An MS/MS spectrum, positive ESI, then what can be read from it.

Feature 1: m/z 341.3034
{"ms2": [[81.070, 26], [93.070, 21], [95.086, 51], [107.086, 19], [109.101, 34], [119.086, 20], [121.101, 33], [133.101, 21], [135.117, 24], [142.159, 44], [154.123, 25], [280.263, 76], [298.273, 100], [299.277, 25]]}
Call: Ion C21H41O3+, likely [M+H]+ of C21H40O3; structure open. (p = 0.88). Observed at 349 s.
Peak assignments: 81.070 C6H9+; 93.070 C7H9+; 95.086 C7H11+; 107.086 C8H11+; 109.101 C8H13+; 119.086 C9H11+; 133.101 C10H13+
